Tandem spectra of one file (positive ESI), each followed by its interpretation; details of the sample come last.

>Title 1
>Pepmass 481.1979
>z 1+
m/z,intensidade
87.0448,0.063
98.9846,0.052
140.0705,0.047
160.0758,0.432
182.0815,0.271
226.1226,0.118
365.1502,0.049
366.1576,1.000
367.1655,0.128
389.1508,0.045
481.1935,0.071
Best ion formula, uncertain: C26H29N2O7+. Estimated probability 0.70. Elutes at 14.0 min.
Fragment ions: 481.1935 C26H29N2O7+ (precursor) | 389.1508 C23H21N2O4+ (loss of C3H8O3) | 367.1655 C21H23N2O4+ | 366.1576 C21H22N2O4+• | 365.1502 C21H21N2O4+ | 226.1226 C15H16NO+ | 182.0815 C9H12NO3+ | 160.0758 C10H10NO+ | 140.0705 C7H10NO2+ | 87.0448 C4H7O2+

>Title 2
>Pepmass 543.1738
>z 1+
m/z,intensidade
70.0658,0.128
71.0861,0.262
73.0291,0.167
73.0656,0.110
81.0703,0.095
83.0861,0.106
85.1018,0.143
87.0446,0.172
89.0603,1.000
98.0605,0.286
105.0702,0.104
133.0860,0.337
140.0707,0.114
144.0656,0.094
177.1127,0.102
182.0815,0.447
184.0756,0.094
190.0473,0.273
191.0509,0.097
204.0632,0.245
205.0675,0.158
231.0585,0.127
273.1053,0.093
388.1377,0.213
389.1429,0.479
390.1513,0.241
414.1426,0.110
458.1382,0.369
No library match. No formula scored well. Small ions: 144.0656 C6H10NO3+, 140.0707 C7H10NO2+, 133.0860 C6H13O3+, 105.0702 C8H9+, 98.0605 C5H8NO+, 89.0603 C4H9O2+, 87.0446 C4H7O2+, 85.1018 C6H13+, 83.0861 C6H11+, 81.0703 C6H9+, 71.0861 C5H11+. Often a marker: 133.0860 (polyethylene glycol unit), 89.0603 (polyethylene glycol unit); isomers are possible. Elutes at 14.1 min.

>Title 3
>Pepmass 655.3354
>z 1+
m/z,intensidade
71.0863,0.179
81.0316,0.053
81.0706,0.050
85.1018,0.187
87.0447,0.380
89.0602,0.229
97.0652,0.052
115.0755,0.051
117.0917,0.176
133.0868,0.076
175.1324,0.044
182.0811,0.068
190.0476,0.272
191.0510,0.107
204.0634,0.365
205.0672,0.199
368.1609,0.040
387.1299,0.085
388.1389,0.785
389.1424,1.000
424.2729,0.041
Best ion formula, uncertain: C33H54NO8P2+. The selected precursor is its M+1 isotope peak. Elutes at 14.1 min.

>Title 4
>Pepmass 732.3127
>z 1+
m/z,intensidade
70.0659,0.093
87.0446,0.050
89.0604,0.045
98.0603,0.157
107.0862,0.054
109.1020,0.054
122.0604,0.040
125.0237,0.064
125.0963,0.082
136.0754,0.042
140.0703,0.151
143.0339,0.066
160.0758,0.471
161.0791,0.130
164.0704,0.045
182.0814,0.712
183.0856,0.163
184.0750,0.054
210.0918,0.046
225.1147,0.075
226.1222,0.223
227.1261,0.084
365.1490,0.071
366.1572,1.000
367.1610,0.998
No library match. No formula scored well. Small ions: 143.0339 C6H7O4+, 125.0963 C8H13O+, 125.0237 C6H5O3+, 107.0862 C8H11+, 98.0603 C5H8NO+. Elutes at 14.1 min.

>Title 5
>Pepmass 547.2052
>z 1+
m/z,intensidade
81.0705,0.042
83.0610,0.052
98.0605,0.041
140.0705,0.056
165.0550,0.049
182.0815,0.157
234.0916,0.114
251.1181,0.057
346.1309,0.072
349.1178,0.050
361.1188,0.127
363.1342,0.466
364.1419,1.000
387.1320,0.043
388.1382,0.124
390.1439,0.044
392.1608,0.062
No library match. Candidate ion formulas, none certain: C28H32N2NaO8+ (92% of fragment height). Small ions: 140.0705 C7H10NO2+, 83.0610 C4H7N2+. Elutes at 14.1 min.

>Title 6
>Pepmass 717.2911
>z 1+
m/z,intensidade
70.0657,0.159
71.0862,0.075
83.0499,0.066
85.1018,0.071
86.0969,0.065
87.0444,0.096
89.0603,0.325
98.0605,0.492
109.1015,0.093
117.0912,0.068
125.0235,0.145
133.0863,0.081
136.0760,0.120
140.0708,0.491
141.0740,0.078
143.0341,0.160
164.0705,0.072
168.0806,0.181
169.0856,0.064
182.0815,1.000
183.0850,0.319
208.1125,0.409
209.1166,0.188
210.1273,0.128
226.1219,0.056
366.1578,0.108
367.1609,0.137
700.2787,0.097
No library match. No formula scored well. Small ions: 143.0341 C6H7O4+, 140.0708 C7H10NO2+, 136.0760 C8H10NO+, 133.0863 C6H13O3+, 125.0235 C6H5O3+, 117.0912 C6H13O2+, 109.1015 C8H13+, 98.0605 C5H8NO+, 89.0603 C4H9O2+, 87.0444 C4H7O2+, 86.0969 C5H12N+, 85.1018 C6H13+, 70.0657 C4H8N+. Often a marker: 89.0603 (polyethylene glycol unit), 70.0657 (proline immonium); isomers are possible. Elutes at 14.1 min.

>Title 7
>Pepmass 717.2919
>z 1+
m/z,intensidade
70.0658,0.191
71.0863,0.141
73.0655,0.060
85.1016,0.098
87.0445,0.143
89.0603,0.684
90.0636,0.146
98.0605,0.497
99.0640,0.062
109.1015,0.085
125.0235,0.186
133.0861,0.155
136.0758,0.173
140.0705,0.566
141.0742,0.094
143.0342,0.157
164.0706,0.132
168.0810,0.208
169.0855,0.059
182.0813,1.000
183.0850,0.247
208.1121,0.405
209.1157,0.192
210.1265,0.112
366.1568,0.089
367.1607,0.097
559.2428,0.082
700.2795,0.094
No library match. No formula scored well. Small ions: 143.0342 C6H7O4+, 140.0705 C7H10NO2+, 136.0758 C8H10NO+, 133.0861 C6H13O3+, 125.0235 C6H5O3+, 109.1015 C8H13+, 98.0605 C5H8NO+, 89.0603 C4H9O2+, 87.0445 C4H7O2+, 85.1016 C6H13+. Often a marker: 136.0758 (tyrosine immonium), 133.0861 (polyethylene glycol unit), 89.0603 (polyethylene glycol unit); isomers are possible. Elutes at 14.1 min.

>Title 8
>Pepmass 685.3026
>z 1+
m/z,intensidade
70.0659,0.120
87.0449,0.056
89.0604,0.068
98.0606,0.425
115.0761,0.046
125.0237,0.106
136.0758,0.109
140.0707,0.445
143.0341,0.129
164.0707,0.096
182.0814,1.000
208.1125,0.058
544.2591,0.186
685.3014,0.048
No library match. No formula scored well. Small ions: 143.0341 C6H7O4+, 140.0707 C7H10NO2+, 136.0758 C8H10NO+, 125.0237 C6H5O3+, 98.0606 C5H8NO+. Elutes at 14.1 min.

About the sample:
Study organism: Streptomyces
Acquired on: Q Exactive
Sample: extract: methanol; genotype: wild type
Project: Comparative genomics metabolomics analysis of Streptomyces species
